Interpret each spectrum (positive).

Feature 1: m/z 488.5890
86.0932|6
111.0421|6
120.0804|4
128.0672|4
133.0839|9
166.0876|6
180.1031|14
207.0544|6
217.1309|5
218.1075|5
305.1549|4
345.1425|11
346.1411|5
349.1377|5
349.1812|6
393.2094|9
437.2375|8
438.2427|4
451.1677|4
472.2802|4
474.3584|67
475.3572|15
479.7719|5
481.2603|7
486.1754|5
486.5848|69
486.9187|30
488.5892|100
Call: By mass alone: 120.0804 C8H10N+. No confident formula. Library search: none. tR 237 s.

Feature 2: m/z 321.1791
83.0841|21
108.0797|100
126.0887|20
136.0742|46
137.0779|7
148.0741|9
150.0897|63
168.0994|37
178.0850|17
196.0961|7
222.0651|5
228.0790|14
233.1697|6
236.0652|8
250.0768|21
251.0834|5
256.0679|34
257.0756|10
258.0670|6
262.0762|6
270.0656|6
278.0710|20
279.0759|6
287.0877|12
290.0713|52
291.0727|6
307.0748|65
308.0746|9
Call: Ion C17H25N2O4+, likely [M+H]+ of C17H24N2O4; structure open. (p = 0.80). tR 237 s.
Assigned peaks: 83.0841 C6H11+; 108.0797 C7H10N+; 126.0887 C7H12NO+; 136.0742 C8H10NO+; 148.0741 C9H10NO+; 150.0897 C9H12NO+; 168.0994 C9H14NO2+; 178.0850 C10H12NO2+; 196.0961 C10H14NO3+

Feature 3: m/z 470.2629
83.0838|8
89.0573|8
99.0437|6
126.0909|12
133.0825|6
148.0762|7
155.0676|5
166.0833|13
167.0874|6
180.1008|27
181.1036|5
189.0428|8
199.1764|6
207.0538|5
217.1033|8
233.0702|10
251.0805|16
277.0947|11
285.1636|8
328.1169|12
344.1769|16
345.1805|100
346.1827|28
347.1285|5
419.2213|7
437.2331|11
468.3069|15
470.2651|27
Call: By mass alone: 89.0573 C4H9O2+, 83.0838 C6H11+. No confident formula. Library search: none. tR 238 s.

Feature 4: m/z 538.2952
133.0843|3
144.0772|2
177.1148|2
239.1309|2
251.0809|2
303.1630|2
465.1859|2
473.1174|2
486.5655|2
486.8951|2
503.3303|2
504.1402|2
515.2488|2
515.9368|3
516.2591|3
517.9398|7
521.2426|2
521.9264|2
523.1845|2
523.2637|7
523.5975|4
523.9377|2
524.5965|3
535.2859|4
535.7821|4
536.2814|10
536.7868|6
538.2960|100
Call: No confident formula. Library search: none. tR 239 s.

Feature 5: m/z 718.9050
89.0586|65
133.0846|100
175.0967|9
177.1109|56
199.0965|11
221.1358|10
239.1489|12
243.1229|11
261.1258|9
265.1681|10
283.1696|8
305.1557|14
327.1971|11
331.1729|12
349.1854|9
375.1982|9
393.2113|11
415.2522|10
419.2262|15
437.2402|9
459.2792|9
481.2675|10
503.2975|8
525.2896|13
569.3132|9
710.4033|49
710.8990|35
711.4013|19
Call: By mass alone: 89.0586 C4H9O2+. Often a marker: 89.0586 (polyethylene glycol unit); isomers are possible. No confident formula. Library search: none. tR 240 s.

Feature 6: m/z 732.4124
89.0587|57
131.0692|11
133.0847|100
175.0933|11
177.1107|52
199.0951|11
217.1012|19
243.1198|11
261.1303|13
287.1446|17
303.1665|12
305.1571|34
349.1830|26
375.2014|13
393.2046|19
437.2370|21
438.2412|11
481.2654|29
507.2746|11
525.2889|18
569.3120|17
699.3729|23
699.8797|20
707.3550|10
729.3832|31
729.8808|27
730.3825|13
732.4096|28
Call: By mass alone: 89.0587 C4H9O2+. Often a marker: 89.0587 (polyethylene glycol unit); isomers are possible. Ranked ion formulas (unconfirmed): C36H62NO14+ (score 0.13, explains 87%). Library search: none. tR 240 s.

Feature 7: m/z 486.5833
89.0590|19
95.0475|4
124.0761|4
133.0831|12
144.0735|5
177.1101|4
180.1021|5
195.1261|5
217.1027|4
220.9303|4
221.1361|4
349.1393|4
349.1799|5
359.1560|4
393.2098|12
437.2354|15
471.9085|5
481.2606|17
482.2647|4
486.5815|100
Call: By mass alone: 124.0761 C7H10NO+, 89.0590 C4H9O2+. Often a marker: 89.0590 (polyethylene glycol unit); isomers are possible. No confident formula. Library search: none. tR 240 s.

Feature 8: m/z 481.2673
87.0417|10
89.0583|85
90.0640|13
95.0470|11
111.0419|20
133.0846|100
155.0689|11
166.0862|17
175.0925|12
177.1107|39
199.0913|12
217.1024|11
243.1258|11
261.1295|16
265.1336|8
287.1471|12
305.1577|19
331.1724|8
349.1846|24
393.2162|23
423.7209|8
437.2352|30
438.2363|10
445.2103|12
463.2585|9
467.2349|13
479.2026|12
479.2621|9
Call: By mass alone: 89.0583 C4H9O2+, 87.0417 C4H7O2+. Often a marker: 89.0583 (polyethylene glycol unit); isomers are possible. No confident formula. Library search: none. tR 240 s.

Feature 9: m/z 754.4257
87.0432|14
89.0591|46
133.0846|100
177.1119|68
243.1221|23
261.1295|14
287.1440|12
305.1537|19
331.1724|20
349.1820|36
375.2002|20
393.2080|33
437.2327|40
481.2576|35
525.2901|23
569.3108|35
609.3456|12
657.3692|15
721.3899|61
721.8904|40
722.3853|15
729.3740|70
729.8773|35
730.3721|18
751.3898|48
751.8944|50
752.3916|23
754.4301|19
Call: By mass alone: 89.0591 C4H9O2+, 87.0432 C4H7O2+. Often a marker: 89.0591 (polyethylene glycol unit); isomers are possible. No confident formula. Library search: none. tR 241 s.

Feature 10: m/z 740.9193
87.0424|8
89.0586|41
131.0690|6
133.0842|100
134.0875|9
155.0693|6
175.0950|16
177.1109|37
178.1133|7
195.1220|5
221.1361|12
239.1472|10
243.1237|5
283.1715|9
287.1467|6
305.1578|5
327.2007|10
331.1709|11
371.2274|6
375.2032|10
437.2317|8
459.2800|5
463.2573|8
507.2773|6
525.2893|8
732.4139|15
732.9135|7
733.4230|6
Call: By mass alone: 89.0586 C4H9O2+, 87.0424 C4H7O2+. Often a marker: 89.0586 (polyethylene glycol unit); isomers are possible. No confident formula. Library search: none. tR 242 s.

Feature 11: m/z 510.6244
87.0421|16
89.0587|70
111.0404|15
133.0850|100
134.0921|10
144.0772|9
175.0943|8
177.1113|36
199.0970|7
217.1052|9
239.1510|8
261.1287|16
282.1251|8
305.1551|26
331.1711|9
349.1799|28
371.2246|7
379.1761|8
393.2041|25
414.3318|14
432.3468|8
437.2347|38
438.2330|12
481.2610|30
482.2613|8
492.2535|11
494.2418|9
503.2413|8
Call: By mass alone: 89.0587 C4H9O2+, 87.0421 C4H7O2+. Often a marker: 89.0587 (polyethylene glycol unit); isomers are possible. No confident formula. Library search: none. tR 243 s.

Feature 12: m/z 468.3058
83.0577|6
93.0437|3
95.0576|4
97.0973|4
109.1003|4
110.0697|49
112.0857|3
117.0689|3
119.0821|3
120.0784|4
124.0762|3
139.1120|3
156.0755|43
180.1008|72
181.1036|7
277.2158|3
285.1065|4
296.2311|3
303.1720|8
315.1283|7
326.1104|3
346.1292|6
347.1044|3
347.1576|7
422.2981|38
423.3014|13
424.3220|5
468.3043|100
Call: Ion formula probably C24H42N3O6+. (p = 0.77). tR 243 s.
Assigned peaks: 93.0437 C5H5N2+; 109.1003 C8H13+; 110.0697 C5H8N3+; 112.0857 C5H10N3+; 117.0689 C9H9+; 120.0784 C8H10N+; 139.1120 C9H15O+; 156.0755 C6H10N3O2+; 180.1008 C10H14NO2+; 277.2158 C18H29O2+; 285.1065 C12H17N2O6+; 296.2311 C16H30N3O2+; 422.2981 C23H40N3O4+; 468.3043 C24H42N3O6+ precursor

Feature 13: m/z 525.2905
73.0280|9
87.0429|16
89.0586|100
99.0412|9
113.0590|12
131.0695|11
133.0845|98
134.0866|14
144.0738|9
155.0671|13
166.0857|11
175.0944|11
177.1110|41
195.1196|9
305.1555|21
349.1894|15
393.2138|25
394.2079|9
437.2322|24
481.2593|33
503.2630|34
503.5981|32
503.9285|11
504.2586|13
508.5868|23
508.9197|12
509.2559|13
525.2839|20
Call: [M+Na]+ of C22H46O12, probably undecaethylene glycol, OCCOCCOCCOCCOCCOCCOCCOCCOCCOCCOCCO. Class: Organooxygen compounds. (p = 0.81). tR 243 s.
Structure candidates for C22H46O12 [M+Na]+, most likely first: undecaethylene glycol, OCCOCCOCCOCCOCCOCCOCCOCCOCCOCCOCCO: 0.81; none of these: 0.19
Assigned peaks: 73.0280 C3H5O2+; 87.0429 C4H7O2+; 89.0586 C4H9O2+ (piece *CCOCCO); 99.0412 C3H8NaO2+; 113.0590 C6H9O2+; 131.0695 C6H11O3+; 133.0845 C6H13O3+ (piece *CCOCCOCCO); 175.0944 C8H15O4+; 177.1110 C8H17O4+ (piece *CCOCCOCCOCCO); 195.1196 C8H19O5+ (piece *OCCOCCOCCOCCO); 305.1555 C12H26NaO7+; 509.2559 C21H42NaO12+; 525.2839 C22H46NaO12+ precursor

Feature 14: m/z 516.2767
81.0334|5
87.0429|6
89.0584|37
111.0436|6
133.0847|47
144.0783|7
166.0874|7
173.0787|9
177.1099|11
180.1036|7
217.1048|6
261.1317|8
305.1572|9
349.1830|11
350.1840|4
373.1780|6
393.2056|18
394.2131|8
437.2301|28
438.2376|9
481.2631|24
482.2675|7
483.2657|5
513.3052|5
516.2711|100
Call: By mass alone: 89.0584 C4H9O2+, 87.0429 C4H7O2+. Often a marker: 89.0584 (polyethylene glycol unit); isomers are possible. Ranked ion formulas (unconfirmed): C25H42NO10+ (score 0.29, explains 92%). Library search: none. tR 244 s.

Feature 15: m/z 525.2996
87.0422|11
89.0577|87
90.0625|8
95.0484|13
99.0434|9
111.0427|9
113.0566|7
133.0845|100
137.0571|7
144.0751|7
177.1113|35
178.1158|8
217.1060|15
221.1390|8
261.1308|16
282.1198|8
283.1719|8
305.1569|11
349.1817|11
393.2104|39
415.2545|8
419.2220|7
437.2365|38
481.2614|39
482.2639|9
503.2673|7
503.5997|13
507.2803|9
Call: By mass alone: 89.0577 C4H9O2+, 87.0422 C4H7O2+. Often a marker: 89.0577 (polyethylene glycol unit); isomers are possible. No confident formula. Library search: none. tR 244 s.

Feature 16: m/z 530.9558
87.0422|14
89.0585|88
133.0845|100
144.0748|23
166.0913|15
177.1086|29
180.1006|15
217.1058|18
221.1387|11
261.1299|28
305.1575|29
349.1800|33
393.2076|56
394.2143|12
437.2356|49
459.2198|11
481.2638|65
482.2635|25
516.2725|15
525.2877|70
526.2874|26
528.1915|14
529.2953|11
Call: By mass alone: 89.0585 C4H9O2+, 87.0422 C4H7O2+. Often a marker: 89.0585 (polyethylene glycol unit); isomers are possible. No confident formula. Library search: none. tR 245 s.

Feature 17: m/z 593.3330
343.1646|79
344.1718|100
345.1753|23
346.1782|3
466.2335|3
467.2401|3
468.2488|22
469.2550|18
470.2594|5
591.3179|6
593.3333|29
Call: Ion C33H45N4O6+, likely [M+H]+ of C33H44N4O6; structure open. (p = 0.88). tR 246 s.
Structure candidates for C33H44N4O6 [M+H]+, most likely first: CCC1=C(C)C(=O)NC1CC1=NC(=Cc2[nH]c(CC3NC(=O)C(CC)C3C)c(C)c2CCC(=O)O)C(CCC(=O)O)=C1C (in silico): 0.12; CCC=C(C)C(Cc1[nH]c(C=C2N=C(CC3NC(=O)C(C)=C3CC)C(C)=C2CCC(=O)O)c(CCC(=O)O)c1C)NC=O: 0.04; none of these: 0.84
Assigned peaks: 344.1718 C22H22N3O+; 469.2550 C28H37O6+; 593.3333 C33H45N4O6+ precursor

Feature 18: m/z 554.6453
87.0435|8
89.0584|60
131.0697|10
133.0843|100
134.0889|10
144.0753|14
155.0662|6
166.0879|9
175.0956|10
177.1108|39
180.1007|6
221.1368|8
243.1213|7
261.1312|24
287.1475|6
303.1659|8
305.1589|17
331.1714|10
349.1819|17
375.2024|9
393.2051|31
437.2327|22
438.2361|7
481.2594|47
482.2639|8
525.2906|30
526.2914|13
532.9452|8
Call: By mass alone: 89.0584 C4H9O2+, 87.0435 C4H7O2+. Often a marker: 89.0584 (polyethylene glycol unit); isomers are possible. No confident formula. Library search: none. tR 248 s.

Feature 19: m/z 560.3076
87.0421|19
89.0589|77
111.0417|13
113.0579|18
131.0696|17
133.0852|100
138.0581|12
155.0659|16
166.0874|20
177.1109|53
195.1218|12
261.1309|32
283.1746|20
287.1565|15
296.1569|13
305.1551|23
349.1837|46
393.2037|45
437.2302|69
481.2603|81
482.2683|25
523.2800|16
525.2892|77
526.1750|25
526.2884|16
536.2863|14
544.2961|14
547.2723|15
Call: By mass alone: 89.0589 C4H9O2+, 87.0421 C4H7O2+. Often a marker: 89.0589 (polyethylene glycol unit); isomers are possible. No confident formula. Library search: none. tR 248 s.

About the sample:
Sample origin: Homo sapiens
Acquired on: maXis
Preparation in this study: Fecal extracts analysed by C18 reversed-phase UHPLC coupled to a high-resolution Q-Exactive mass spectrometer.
Material: feces
Clinical group: Crohn's disease
Title: IBD Severity Part 2 Human Samples
